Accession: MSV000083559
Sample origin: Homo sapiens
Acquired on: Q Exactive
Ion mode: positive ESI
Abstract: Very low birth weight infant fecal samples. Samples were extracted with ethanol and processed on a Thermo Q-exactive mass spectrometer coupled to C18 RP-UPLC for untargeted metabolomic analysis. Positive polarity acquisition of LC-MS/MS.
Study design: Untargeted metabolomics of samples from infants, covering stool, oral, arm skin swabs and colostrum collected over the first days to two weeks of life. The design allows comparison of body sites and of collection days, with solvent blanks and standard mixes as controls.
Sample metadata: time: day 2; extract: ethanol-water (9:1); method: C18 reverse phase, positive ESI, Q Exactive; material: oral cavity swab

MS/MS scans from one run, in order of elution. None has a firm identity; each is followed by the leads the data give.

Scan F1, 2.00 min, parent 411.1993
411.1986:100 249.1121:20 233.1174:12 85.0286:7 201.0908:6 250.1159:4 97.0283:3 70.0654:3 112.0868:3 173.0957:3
By mass alone: 112.0868 C5H10N3+, 85.0286 C4H5O2+, 70.0654 C4H8N+.

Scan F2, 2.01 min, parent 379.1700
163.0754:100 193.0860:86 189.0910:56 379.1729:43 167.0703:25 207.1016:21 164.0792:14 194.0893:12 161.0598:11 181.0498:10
Ranked ion formulas (unconfirmed): C15H27N2O9+ 0.16.

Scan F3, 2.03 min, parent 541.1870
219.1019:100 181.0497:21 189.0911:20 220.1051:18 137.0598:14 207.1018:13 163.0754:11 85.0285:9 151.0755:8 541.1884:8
Ion C23H34NaO13+, likely [M+Na]+ of C23H34O13; structure open. This scan alone may not settle the call. Confidence 0.82.
Structure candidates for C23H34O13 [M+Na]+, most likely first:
- COc1cc(CCCO)cc(OC)c1OC1OC(COC(=O)CC(C)(O)CC(=O)O)C(O)C(O)C1O (in silico), p=11%
- not listed, p=89%
Peak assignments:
- 85.0285: C4H5O2+
- 137.0598: C8H9O2+
- 151.0755: C9H11O2+
- 163.0754: C10H11O2+
- 181.0497: C9H9O4+
- 189.0911: C12H13O2+
- 207.1018: C12H15O3+
- 219.1019: C13H15O3+
- 541.1884: C23H34NaO13+ precursor

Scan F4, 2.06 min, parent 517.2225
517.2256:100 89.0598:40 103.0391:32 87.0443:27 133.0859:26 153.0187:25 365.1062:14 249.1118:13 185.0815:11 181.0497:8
By mass alone: 103.0391 C4H7O3+, 89.0598 C4H9O2+, 87.0443 C4H7O2+.

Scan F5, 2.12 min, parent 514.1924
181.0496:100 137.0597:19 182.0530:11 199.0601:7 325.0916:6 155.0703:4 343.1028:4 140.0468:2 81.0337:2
Tentatively COc1cc(CO)ccc1OC1OC(COC(=O)c2cc(OC)c(O)c(OC)c2)C(O)C(O)C1O or a related isomer (C23H28O12, [M+NH4]+). Class: Tannins. Confidence 0.58.
Structure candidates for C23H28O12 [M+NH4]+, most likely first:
- COc1cc(CO)ccc1OC1OC(COC(=O)c2cc(OC)c(O)c(OC)c2)C(O)C(O)C1O, p=58%
- not listed, p=42%
Peak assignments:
- 137.0597: C8H9O2+
- 181.0496: C9H9O4+
- 199.0601: C9H11O5+
- 325.0916: C15H17O8+ loss of C8H15NO4

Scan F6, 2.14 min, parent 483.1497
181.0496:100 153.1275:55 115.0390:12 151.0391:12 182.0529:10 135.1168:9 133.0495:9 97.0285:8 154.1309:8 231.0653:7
Tentatively 4-Hydroxy-2-methoxyphenol 1-O-(6-O-syringoyl)glucoside, COc1cc(O)ccc1OC1OC(COC(=O)c2cc(OC)c(O)c(OC)c2)C(O)C(O)C1O or a related isomer (C22H26O12, [M+H]+). Class: Tannins. Confidence 0.51.
Structure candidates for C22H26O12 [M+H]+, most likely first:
- COc1cc(OC2OC(COC(=O)c3cc(OC)c(O)c(OC)c3)C(O)C(O)C2O)ccc1O, p=13%
- 4-Hydroxy-2-methoxyphenol 1-O-(6-O-syringoyl)glucoside, COc1cc(O)ccc1OC1OC(COC(=O)c2cc(OC)c(O)c(OC)c2)C(O)C(O)C1O, p=7%
- not listed, p=80%
Peak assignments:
- 97.0285: C5H5O2+
- 115.0390: C5H7O3+
- 133.0495: C5H9O4+
- 135.1168: C10H15+
- 151.0391: C8H7O3+
- 153.1275: C10H17O+
- 181.0496: C9H9O4+
- 231.0653: C13H11O4+

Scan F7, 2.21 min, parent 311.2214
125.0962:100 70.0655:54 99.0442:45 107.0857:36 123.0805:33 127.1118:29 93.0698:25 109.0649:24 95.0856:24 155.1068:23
By mass alone: 155.1068 C9H15O2+, 109.0649 C7H9O+, 107.0857 C8H11+, 99.0442 C5H7O2+, 95.0856 C7H11+, 93.0698 C7H9+, 70.0655 C4H8N+.

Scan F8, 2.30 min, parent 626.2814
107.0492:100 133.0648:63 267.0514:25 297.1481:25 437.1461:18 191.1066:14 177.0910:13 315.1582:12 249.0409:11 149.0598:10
Tentatively O=C(CCc1ccc(O)cc1)CC(CCc1ccc(O)cc1)OC1OCC(O)C(OC2OC(CO)C(O)C(O)C2O)C1O or a related isomer (C30H40O13, [M+NH4]+). Confidence 0.52.
Structure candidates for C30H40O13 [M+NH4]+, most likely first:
- O=C(CCc1ccc(O)cc1)CC(CCc1ccc(O)cc1)OC1OC(CO)C(O)C(O)C1OC1OCC(O)(CO)C1O, p=5%
- O=C(CCc1ccc(O)cc1)CC(CCc1ccc(O)cc1)OC1OC(COC2OC(CO)C(O)C2O)C(O)C(O)C1O, p=4%
- O=C(CCc1ccc(O)cc1)CC(CCc1ccc(O)cc1)OC1OC(COC2OCC(O)(CO)C2O)C(O)C(O)C1O, p=4%
- O=C(CCc1ccc(O)cc1)CC(CCc1ccc(O)cc1)OC1OCC(O)C(OC2OC(CO)C(O)C(O)C2O)C1O, p=3%
- not listed, p=84%
Peak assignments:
- 107.0492: C7H7O+
- 133.0648: C9H9O+
- 149.0598: C9H9O2+
- 177.0910: C11H13O2+
- 191.1066: C12H15O2+
- 249.0409: C12H9O6+
- 267.0514: C12H11O7+
- 297.1481: C19H21O3+
- 315.1582: C19H23O4+
- 437.1461: C21H25O10+ loss of C9H19NO3

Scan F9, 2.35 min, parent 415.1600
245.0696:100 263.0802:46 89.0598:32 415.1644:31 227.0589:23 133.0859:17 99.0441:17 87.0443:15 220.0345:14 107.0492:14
By mass alone: 89.0598 C4H9O2+, 87.0443 C4H7O2+.

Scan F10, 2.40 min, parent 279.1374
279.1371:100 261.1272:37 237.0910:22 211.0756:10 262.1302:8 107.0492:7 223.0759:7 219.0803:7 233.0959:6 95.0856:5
Ion C19H19O2+, likely [M+H]+ of C19H18O2; structure open. Confidence 0.84.
Structure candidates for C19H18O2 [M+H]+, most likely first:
- Oc1ccc2cc1-c1cc(ccc1O)CCC=CC=CC2, p=24%
- not listed, p=76%
Peak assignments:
- 95.0856: C7H11+ loss of C12H8O2
- 107.0492: C7H7O+ loss of C12H12O
- 211.0756: C14H11O2+ loss of C5H8
- 219.0803: C16H11O+ loss of C3H8O
- 223.0759: C15H11O2+ loss of C4H8
- 233.0959: C17H13O+ loss of C2H6O
- 237.0910: C16H13O2+ loss of C3H6
- 261.1272: C19H17O+ loss of H2O
- 279.1371: C19H19O2+ precursor

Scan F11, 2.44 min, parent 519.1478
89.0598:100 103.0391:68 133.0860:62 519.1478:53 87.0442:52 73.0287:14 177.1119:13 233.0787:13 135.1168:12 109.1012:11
Ion C23H28NaO12+, likely [M+Na]+ of C23H28O12; structure open. Confidence 0.72.
Peak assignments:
- 73.0287: C3H5O2+
- 87.0442: C4H7O2+
- 89.0598: C4H9O2+
- 103.0391: C4H7O3+
- 109.1012: C8H13+
- 133.0860: C6H13O3+
- 135.1168: C10H15+
- 177.1119: C8H17O4+
- 233.0787: C11H14NaO4+
- 519.1478: C23H28NaO12+ precursor

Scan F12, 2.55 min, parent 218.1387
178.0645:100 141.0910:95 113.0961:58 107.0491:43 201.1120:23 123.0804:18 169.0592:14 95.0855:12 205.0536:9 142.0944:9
Ion C10H20NO4+, likely [M+NH4]+ of C10H16O4; structure open. Confidence 0.94.
Peak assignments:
- 95.0855: C7H11+ loss of C3H9NO4
- 107.0491: C7H7O+ loss of C3H13NO3
- 113.0961: C7H13O+ loss of C3H7NO3
- 123.0804: C8H11O+ loss of C2H9NO3
- 141.0910: C8H13O2+ loss of C2H7NO2
- 201.1120: C10H17O4+ loss of NH3

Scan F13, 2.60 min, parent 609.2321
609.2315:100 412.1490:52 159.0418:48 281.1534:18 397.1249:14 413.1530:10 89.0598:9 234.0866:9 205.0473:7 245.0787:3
Tentatively COc1cc(CC2COC(c3cc(OC)c(OC(CO)C(O)c4ccc(O)c(OC)c4)c(OC)c3)C2CO)ccc1O or a related isomer (C31H38O11, [M+Na]+). Confidence 0.51.
Structure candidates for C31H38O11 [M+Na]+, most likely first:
- COc1cc(CC2COC(c3cc(OC)c(OC(CO)C(O)c4ccc(O)c(OC)c4)c(OC)c3)C2CO)ccc1O, p=25%
- COc1cc(C(O)C(CO)Oc2c(OC)cc(C3Oc4c(OC)cc(CCCO)cc4C3CO)cc2OC)ccc1O, p=24%
- not listed, p=51%
Peak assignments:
- 89.0598: C4H9O2+
- 159.0418: C8H8NaO2+
- 205.0473: C9H10NaO4+
- 234.0866: C11H15NaO4+•
- 245.0787: C12H14NaO4+
- 281.1534: C19H21O2+
- 397.1249: C20H22NaO7+
- 412.1490: C21H25NaO7+•
- 609.2315: C31H38NaO11+ precursor

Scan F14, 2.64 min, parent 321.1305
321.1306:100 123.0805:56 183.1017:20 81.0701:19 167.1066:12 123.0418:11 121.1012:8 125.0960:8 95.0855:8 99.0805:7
Ion C15H22NaO6+, likely [M+Na]+ of C15H22O6; structure open. Confidence 0.79.
Peak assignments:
- 81.0701: C6H9+
- 95.0855: C7H11+
- 99.0805: C6H11O+
- 121.1012: C9H13+
- 123.0418: C5H8NaO2+ loss of C10H14O4
- 123.0805: C8H11O+ loss of C7H11NaO5
- 125.0960: C8H13O+ loss of C7H9NaO5
- 167.1066: C10H15O2+ loss of C5H7NaO4
- 183.1017: C10H15O3+ loss of C5H7NaO3
- 321.1306: C15H22NaO6+ precursor

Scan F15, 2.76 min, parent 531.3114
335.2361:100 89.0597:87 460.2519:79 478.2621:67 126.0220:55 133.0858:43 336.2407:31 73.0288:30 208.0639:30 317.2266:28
Ion C26H47N2O7S+, likely [M+NH4]+ of C26H43NO7S; structure open. This scan alone may not settle the call. Confidence 0.75.
Peak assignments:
- 73.0288: C3H5O2+
- 126.0220: C2H8NO3S+
- 208.0639: C7H14NO4S+
- 460.2519: C26H38NO4S+ loss of H9NO3
- 478.2621: C26H40NO5S+ loss of 2 H2O + NH3

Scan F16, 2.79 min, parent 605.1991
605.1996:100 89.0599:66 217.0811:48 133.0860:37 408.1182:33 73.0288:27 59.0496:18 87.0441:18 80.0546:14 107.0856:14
By mass alone: 107.0856 C8H11+, 89.0599 C4H9O2+, 87.0441 C4H7O2+, 73.0288 C3H5O2+, 59.0496 C3H7O+.

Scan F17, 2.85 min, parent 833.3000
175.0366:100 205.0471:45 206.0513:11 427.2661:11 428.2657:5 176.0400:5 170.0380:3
Ion C42H50NaO16+, likely [M+Na]+ of C42H50O16; structure open. Confidence 0.80.
Structure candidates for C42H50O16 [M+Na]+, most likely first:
- COc1cc(C(O)C(CO)Oc2c(OC)cc(C3OCC4C(c5cc(OC)c(OC(CO)C(O)c6ccc(O)c(OC)c6)c(OC)c5)OCC34)cc2OC)ccc1O, p=22%
- COc1cc(C(O)C(CO)Oc2ccc(C(O)C(CO)Oc3c(OC)cc(C4OCC5C(c6cc(OC)c(O)c(OC)c6)OCC45)cc3OC)cc2OC)ccc1O, p=6%
- COc1cc(C(O)C(CO)Oc2c(OC)cc(C(O)C(CO)Oc3c(OC)cc(C4Oc5c(OC)cc(C=CCO)cc5C4CO)cc3OC)cc2OC)ccc1O, p=5%
- COc1cc(C(O)C(CO)Oc2c(OC)cc(C3OCC4C(c5cc(OC)c(OC(CO)C(O)c6cccc(O)c6OC)c(OC)c5)OCC34)cc2OC)ccc1O, p=4%
- not listed, p=63%
Peak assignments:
- 175.0366: C8H8NaO3+
- 205.0471: C9H10NaO4+

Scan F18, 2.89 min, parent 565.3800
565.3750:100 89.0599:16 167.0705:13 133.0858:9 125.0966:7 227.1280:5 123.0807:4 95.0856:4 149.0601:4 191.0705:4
By mass alone: 125.0966 C8H13O+, 123.0807 C8H11O+, 95.0856 C7H11+, 89.0599 C4H9O2+.

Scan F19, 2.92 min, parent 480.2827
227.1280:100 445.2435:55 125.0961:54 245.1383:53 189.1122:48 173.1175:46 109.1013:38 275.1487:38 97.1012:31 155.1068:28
Best ion formula, uncertain: C22H42NO10+.
Peak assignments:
- 97.1012: C7H13+
- 109.1013: C8H13+
- 125.0961: C8H13O+
- 155.1068: C9H15O2+
- 173.1175: C9H17O3+
- 189.1122: C9H17O4+
- 227.1280: C12H19O4+
- 245.1383: C12H21O5+
- 275.1487: C13H23O6+
- 445.2435: C22H37O9+ loss of H2O + NH3

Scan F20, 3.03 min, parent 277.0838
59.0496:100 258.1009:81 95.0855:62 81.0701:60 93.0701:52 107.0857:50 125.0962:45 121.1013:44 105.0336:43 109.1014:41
Best ion formula, uncertain: C13H18KO4+. This ion alone may not settle the call. Confidence 0.71.
Peak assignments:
- 59.0496: C3H7O+
- 81.0701: C6H9+ loss of C7H9KO4
- 93.0701: C7H9+ loss of C6H9KO4
- 95.0855: C7H11+ loss of C6H7KO4
- 105.0336: C7H5O+ loss of C6H13KO3
- 107.0857: C8H11+ loss of C5H7KO4
- 109.1014: C8H13+ loss of C5H5KO4
- 121.1013: C9H13+ loss of C4H5KO4
- 125.0962: C8H13O+ loss of C5H5KO3

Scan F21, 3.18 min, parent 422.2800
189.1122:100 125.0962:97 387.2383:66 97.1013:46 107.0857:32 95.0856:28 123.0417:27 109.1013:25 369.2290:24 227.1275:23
By mass alone: 109.1013 C8H13+, 107.0857 C8H11+, 97.1013 C7H13+, 95.0856 C7H11+.

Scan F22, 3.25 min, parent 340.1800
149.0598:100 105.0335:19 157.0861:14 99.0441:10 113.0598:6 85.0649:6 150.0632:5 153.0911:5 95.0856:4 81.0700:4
By mass alone: 85.0649 C5H9O+.

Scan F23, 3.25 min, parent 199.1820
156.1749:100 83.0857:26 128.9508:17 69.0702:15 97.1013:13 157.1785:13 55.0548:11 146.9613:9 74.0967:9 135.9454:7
Best ion formula, uncertain: C11H23N2O+. Confidence 0.53.
Peak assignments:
- 55.0548: C4H7+ loss of C7H16N2O
- 69.0702: C5H9+ loss of C6H14N2O
- 74.0967: C4H12N+ loss of C7H11NO
- 83.0857: C6H11+ loss of C5H12N2O
- 97.1013: C7H13+ loss of C4H10N2O
- 156.1749: C10H22N+ loss of HNCO

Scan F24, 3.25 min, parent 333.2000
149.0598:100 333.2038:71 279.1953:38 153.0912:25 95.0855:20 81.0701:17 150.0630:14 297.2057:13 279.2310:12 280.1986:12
By mass alone: 95.0855 C7H11+, 81.0701 C6H9+.

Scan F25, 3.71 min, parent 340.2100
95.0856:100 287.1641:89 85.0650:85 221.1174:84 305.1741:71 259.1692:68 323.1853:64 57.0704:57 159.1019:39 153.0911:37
Ion C18H30NO5+, likely [M+NH4]+ of C18H26O5; structure open. This scan alone may not settle the call. Confidence 0.84.
Peak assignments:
- 57.0704: C4H9+
- 85.0650: C5H9O+
- 95.0856: C7H11+
- 153.0911: C9H13O2+ loss of C9H17NO3
- 159.1019: C8H15O3+ loss of C10H15NO2
- 221.1174: C13H17O3+ loss of C5H13NO2
- 259.1692: C17H23O2+ loss of CH7NO3
- 287.1641: C18H23O3+ loss of 2 H2O + NH3
- 305.1741: C18H25O4+ loss of H2O + NH3
- 323.1853: C18H27O5+ loss of NH3

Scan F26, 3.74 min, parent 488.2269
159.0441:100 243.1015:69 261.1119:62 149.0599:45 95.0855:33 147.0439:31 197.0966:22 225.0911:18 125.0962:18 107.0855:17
By mass alone: 107.0855 C8H11+, 95.0855 C7H11+. Ranked ion formulas (unconfirmed): C26H34NO8+ 0.43.

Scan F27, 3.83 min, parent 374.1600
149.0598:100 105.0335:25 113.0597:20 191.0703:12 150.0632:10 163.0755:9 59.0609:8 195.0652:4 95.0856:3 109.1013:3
Ion C20H24NO6+, likely [M+NH4]+ of C20H20O6; structure open. Confidence 0.90.
Peak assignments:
- 105.0335: C7H5O+
- 113.0597: C6H9O2+
- 149.0598: C9H9O2+
- 163.0755: C10H11O2+
- 191.0703: C11H11O3+ loss of C9H13NO3

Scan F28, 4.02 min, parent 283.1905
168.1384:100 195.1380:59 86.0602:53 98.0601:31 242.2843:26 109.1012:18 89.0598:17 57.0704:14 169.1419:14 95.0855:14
Ion C16H27O4+, likely [M+H]+ of C16H26O4; structure open. Some main peaks are unassigned, so the spectrum may be mixed.

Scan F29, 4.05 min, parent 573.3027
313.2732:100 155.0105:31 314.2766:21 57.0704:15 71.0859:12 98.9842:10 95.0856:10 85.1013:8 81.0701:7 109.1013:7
Probably LPI 16:0, C25H49O12P, as [M+H]+. Confidence 0.78.
Peak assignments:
- 57.0704: C4H9+
- 71.0859: C5H11+
- 81.0701: C6H9+
- 85.1013: C6H13+
- 95.0856: C7H11+
- 98.9842: H4O4P+
- 109.1013: C8H13+
- 155.0105: C3H8O5P+
- 313.2732: C19H37O3+

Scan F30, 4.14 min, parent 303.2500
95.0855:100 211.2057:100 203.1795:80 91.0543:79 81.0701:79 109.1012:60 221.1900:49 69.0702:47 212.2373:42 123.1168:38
By mass alone: 95.0855 C7H11+, 91.0543 C7H7+, 81.0701 C6H9+, 69.0702 C5H9+.

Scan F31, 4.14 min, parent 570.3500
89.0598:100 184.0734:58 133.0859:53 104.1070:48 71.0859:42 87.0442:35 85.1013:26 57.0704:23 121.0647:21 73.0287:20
By mass alone: 104.1070 C5H14NO+, 89.0598 C4H9O2+, 87.0442 C4H7O2+, 85.1013 C6H13+, 73.0287 C3H5O2+, 71.0859 C5H11+, 57.0704 C4H9+.

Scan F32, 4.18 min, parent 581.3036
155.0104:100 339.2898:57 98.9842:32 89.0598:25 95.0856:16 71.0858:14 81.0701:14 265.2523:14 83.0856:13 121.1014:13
By mass alone: 121.1014 C9H13+, 95.0856 C7H11+, 89.0598 C4H9O2+, 83.0856 C6H11+, 81.0701 C6H9+, 71.0858 C5H11+.

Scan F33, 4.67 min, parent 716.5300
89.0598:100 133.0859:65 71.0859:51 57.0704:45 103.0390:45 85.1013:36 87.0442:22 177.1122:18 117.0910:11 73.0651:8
Ranked ion formulas (unconfirmed): C39H74NO10+ 0.70. Under C39H74NO10+: peaks explained: 117.0910 C6H13O2+, 103.0390 C4H7O3+, 87.0442 C4H7O2+, 85.1013 C6H13+, 73.0651 C4H9O+, 71.0859 C5H11+, 57.0704 C4H9+.

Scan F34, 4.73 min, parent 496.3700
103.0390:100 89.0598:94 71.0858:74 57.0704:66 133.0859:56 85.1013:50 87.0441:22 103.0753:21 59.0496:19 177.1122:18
By mass alone: 103.0390 C4H7O3+, 89.0598 C4H9O2+, 87.0441 C4H7O2+, 85.1013 C6H13+, 71.0858 C5H11+, 59.0496 C3H7O+, 57.0704 C4H9+.
